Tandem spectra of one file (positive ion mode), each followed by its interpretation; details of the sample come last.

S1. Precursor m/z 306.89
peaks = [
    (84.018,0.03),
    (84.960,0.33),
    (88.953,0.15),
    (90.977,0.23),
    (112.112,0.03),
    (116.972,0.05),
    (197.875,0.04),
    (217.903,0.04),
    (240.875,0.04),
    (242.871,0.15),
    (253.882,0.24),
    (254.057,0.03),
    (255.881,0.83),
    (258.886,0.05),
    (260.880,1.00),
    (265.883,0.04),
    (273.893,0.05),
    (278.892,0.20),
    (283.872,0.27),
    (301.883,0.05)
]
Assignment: Likely inorganic or metal-containing ion. RT 13.1 min.

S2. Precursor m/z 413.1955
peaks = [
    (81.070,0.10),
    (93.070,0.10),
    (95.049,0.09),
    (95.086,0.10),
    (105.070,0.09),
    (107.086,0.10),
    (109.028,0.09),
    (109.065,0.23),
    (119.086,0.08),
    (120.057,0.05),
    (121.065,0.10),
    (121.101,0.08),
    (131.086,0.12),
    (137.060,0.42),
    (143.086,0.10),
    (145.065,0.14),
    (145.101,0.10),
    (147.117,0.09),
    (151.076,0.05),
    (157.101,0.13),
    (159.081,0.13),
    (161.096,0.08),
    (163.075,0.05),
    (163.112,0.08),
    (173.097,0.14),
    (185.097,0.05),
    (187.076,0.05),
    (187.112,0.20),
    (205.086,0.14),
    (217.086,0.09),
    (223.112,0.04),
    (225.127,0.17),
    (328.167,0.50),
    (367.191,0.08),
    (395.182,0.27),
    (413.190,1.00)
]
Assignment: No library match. No formula scored well. By mass alone: 163.112 C11H15O+, 151.076 C9H11O2+, 147.117 C11H15+, 143.086 C11H11+, 131.086 C10H11+, 121.101 C9H13+, 121.065 C8H9O+, 119.086 C9H11+, 109.065 C7H9O+, 109.028 C6H5O2+, 107.086 C8H11+, 105.070 C8H9+, 95.086 C7H11+, 95.049 C6H7O+, 93.070 C7H9+, 81.070 C6H9+. RT 9.3 min.

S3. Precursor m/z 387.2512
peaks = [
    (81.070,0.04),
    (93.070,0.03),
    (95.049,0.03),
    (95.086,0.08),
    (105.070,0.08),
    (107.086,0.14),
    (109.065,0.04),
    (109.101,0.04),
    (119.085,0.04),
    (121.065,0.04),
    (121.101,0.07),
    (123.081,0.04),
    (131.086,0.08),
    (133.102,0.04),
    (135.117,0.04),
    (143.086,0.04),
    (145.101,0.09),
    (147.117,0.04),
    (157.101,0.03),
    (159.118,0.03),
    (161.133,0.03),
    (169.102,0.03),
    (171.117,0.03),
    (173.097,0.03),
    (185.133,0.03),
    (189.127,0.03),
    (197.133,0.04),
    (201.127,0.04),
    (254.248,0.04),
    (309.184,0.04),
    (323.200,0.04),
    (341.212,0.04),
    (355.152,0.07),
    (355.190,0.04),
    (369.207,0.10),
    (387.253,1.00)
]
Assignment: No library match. No formula scored well. By mass alone: 169.102 C13H13+, 161.133 C12H17+, 147.117 C11H15+, 143.086 C11H11+, 135.117 C10H15+, 131.086 C10H11+, 123.081 C8H11O+, 121.101 C9H13+, 121.065 C8H9O+, 119.085 C9H11+, 109.101 C8H13+, 109.065 C7H9O+, 107.086 C8H11+, 105.070 C8H9+, 95.086 C7H11+, 95.049 C6H7O+, 93.070 C7H9+, 81.070 C6H9+. RT 9.9 min.

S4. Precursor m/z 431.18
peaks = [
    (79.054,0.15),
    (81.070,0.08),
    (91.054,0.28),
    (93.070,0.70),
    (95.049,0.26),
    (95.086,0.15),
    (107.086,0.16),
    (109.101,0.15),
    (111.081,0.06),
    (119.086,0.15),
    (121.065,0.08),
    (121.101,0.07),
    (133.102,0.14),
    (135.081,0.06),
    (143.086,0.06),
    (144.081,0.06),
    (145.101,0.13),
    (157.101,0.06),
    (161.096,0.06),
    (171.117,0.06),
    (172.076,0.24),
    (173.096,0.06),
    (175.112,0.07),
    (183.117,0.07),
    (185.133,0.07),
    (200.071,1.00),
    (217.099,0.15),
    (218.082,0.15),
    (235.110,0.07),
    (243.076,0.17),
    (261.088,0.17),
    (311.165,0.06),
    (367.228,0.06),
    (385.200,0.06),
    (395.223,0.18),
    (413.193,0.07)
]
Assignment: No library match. No formula scored well. By mass alone: 144.081 C10H10N+, 143.086 C11H11+, 135.081 C9H11O+, 121.101 C9H13+, 121.065 C8H9O+, 119.086 C9H11+, 111.081 C7H11O+, 109.101 C8H13+, 107.086 C8H11+, 95.086 C7H11+, 95.049 C6H7O+, 93.070 C7H9+, 91.054 C7H7+, 81.070 C6H9+, 79.054 C6H7+. Possible markers: 91.054 (benzyl or tropylium). RT 8.9 min.

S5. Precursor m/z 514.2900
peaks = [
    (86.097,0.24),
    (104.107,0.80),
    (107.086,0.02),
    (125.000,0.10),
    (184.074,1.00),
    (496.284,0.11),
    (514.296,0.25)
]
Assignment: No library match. No formula scored well. By mass alone: 104.107 C5H14NO+, 86.097 C5H12N+. Possible markers: 104.107 (choline). RT 9.4 min.

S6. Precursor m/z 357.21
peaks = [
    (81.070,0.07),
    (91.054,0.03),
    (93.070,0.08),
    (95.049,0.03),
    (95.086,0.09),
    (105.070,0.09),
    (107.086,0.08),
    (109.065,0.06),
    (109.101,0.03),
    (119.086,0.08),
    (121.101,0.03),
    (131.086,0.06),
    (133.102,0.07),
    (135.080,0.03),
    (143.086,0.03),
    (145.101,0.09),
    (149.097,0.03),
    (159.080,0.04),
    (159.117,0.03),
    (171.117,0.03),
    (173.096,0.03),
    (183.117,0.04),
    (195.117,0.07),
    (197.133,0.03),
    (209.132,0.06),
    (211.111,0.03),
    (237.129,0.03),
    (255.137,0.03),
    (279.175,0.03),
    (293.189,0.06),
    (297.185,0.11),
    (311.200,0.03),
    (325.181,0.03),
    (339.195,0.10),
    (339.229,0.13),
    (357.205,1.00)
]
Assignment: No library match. No formula scored well. By mass alone: 149.097 C10H13O+, 143.086 C11H11+, 135.080 C9H11O+, 131.086 C10H11+, 121.101 C9H13+, 119.086 C9H11+, 109.101 C8H13+, 109.065 C7H9O+, 107.086 C8H11+, 105.070 C8H9+, 95.086 C7H11+, 95.049 C6H7O+, 93.070 C7H9+, 91.054 C7H7+, 81.070 C6H9+. Possible markers: 91.054 (benzyl or tropylium). RT 9.8 min.

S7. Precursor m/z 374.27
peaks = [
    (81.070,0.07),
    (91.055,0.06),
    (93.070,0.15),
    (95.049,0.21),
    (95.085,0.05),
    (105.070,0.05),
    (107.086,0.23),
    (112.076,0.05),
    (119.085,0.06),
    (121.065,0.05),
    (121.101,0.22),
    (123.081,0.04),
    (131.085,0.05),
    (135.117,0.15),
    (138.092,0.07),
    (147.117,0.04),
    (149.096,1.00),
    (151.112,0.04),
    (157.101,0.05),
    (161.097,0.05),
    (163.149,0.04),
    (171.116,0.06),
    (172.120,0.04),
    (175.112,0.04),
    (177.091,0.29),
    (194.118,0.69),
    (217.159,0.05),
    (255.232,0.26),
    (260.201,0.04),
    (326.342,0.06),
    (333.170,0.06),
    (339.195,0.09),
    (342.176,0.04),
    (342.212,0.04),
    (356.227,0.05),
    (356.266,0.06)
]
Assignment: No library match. No formula scored well. By mass alone: 149.096 C10H13O+, 138.092 C8H12NO+, 135.117 C10H15+, 131.085 C10H11+, 121.101 C9H13+, 121.065 C8H9O+, 119.085 C9H11+, 107.086 C8H11+, 105.070 C8H9+, 95.049 C6H7O+, 93.070 C7H9+, 91.055 C7H7+, 81.070 C6H9+. RT 10.1 min.

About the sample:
Source given for the study: environmental samples
MS platform: Q Exactive
Study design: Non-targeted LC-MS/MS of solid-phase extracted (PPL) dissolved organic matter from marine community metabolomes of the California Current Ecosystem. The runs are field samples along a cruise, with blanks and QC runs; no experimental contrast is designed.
Extract: PPL solid-phase extraction, methanol elution
Material: seawater dissolved organic matter
Method: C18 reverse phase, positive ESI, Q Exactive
Latitude and longitude as deposited: 34.85 N, 121.50 W
Dataset: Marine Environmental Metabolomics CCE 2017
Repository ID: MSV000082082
